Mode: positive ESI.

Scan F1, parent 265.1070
57.070 | 52% <C4H9+>
62.019 | 5%
79.021 | 8%
142.951 | 50%
162.041 | 6%
176.969 | 5%
191.069 | 8% <C11H11O3+>
205.085 | 5% <C12H13O3+>
219.065 | 29% <C12H11O4+>
219.102 | 56% <C13H15O3+>
247.095 | 21%
265.107 | 100% <precursor>
Call: C14H17O5+; most likely C14H16O5 as [M+H]+. No structure assigned.
Chance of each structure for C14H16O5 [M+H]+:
- 3-(3-hydroxypropyl)-6,7-dimethoxyisochromen-1-one, COc1cc2cc(CCCO)oc(=O)c2cc1OC: 0.04
- O=C(O)Cc1c2c(c(O)c3c1OCCC3)OCCC2: 0.03
- Pestalasin a, COc1cc(OC)c2oc(=O)c(CC(C)O)cc2c1: 0.03
- not listed: 0.90

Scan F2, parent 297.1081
116.071 | 32% <C5H10NO2+>
134.082 | 8% <C5H12NO3+ from *NC(C(=O)OC)C(C)O>
136.040 | 88% <C7H6NO2+ from *c1cccc(NC=O)c1O>
164.034 | 100% <C8H6NO3+ from *C(=O)c1cccc(NC=O)c1O>
251.103 | 16% <C12H15N2O4+>
289.277 | 7%
Call: [M+H]+ of C13H16N2O6, probably COC(=O)C(NC(=O)c1cccc(NC=O)c1O)C(C)O. Likely class: Benzene and substituted derivatives.
Chance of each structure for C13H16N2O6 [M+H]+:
- COC(=O)C(NC(=O)c1cccc(NC=O)c1O)C(C)O: 0.81
- not listed: 0.19

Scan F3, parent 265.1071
57.070 | 21% <C4H9+>
62.019 | 5%
142.950 | 17%
186.940 | 4%
207.876 | 3%
217.887 | 11%
219.065 | 13% <C12H11O4+>
219.101 | 28% <C13H15O3+>
247.097 | 16% <C14H15O4+>
265.107 | 100% <precursor>
Call: C14H17O5+; most likely C14H16O5 as [M+H]+. No structure assigned.
Chance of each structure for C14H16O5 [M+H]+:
- 3-(3-hydroxypropyl)-6,7-dimethoxyisochromen-1-one, COc1cc2cc(CCCO)oc(=O)c2cc1OC: 0.04
- O=C(O)Cc1c2c(c(O)c3c1OCCC3)OCCC2: 0.03
- Pestalasin a, COc1cc(OC)c2oc(=O)c(CC(C)O)cc2c1: 0.03
- not listed: 0.90

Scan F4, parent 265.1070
57.070 | 10% <C4H9+>
62.019 | 4%
142.950 | 12%
172.074 | 2%
186.940 | 6%
204.966 | 3%
219.101 | 14% <C13H15O3+>
221.157 | 2%
247.097 | 13% <C14H15O4+>
265.107 | 100% <precursor>
Call: C14H17O5+; most likely C14H16O5 as [M+H]+. No structure assigned.
Chance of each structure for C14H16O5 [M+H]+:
- 3-(3-hydroxypropyl)-6,7-dimethoxyisochromen-1-one, COc1cc2cc(CCCO)oc(=O)c2cc1OC: 0.04
- O=C(O)Cc1c2c(c(O)c3c1OCCC3)OCCC2: 0.03
- Pestalasin a, COc1cc(OC)c2oc(=O)c(CC(C)O)cc2c1: 0.03
- not listed: 0.90

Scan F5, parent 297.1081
136.039 | 100% <C7H6NO2+ from *c1cccc(NC=O)c1O>
154.051 | 6% <C7H8NO3+>
164.035 | 27% <C8H6NO3+ from *C(=O)c1cccc(NC=O)c1O>
167.134 | 4%
173.894 | 4%
Call: [M+H]+ of C13H16N2O6, probably COC(=O)C(NC(=O)c1cccc(NC=O)c1O)C(C)O.
Chance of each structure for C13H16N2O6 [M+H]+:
- COC(=O)C(NC(=O)c1cccc(NC=O)c1O)C(C)O: 0.89
- not listed: 0.11

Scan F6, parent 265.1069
57.070 | 11% <C4H9+>
62.018 | 2%
65.959 | 1%
67.065 | 1%
142.950 | 10%
186.941 | 7%
204.949 | 3%
204.967 | 3%
217.877 | 4%
219.065 | 2% <C12H11O4+>
219.101 | 14% <C13H15O3+>
247.096 | 10% <C14H15O4+>
265.107 | 100% <precursor>
Call: C14H17O5+; most likely C14H16O5 as [M+H]+. No structure assigned.
Chance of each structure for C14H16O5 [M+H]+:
- 3-(3-hydroxypropyl)-6,7-dimethoxyisochromen-1-one, COc1cc2cc(CCCO)oc(=O)c2cc1OC: 0.04
- O=C(O)Cc1c2c(c(O)c3c1OCCC3)OCCC2: 0.03
- Pestalasin a, COc1cc(OC)c2oc(=O)c(CC(C)O)cc2c1: 0.03
- not listed: 0.90

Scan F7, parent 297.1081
126.055 | 24% <C6H8NO2+>
136.039 | 100% <C7H6NO2+>
146.023 | 6%
154.049 | 6%
217.896 | 21%
Call: [M+H]+ of C13H16N2O6; probably COC(=O)C(NC(=O)c1cccc(NC=O)c1O)C(C)O or a near isomer.
Chance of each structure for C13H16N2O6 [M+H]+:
- COC(=O)C(NC(=O)c1cccc(NC=O)c1O)C(C)O: 0.38
- Nc1ccc(O)c(C(=O)NC(CCCC(=O)O)C(=O)O)c1 (in silico): 0.05
- not listed: 0.57

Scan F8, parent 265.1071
57.070 | 100% <C4H9+>
61.011 | 26%
62.019 | 16%
79.021 | 78%
91.054 | 20% <C7H7+>
117.070 | 13% <C9H9+>
119.049 | 16% <C8H7O+>
119.086 | 22% <C9H11+>
142.950 | 62%
145.064 | 21% <C10H9O+>
145.101 | 21% <C11H13+>
190.062 | 14% <C11H10O3+•>
191.033 | 13% <C10H7O4+>
205.049 | 13%
218.057 | 14% <C12H10O4+•>
219.065 | 86% <C12H11O4+>
219.102 | 12% <C13H15O3+>
Call: Best ion formula, uncertain: C14H17O5+.
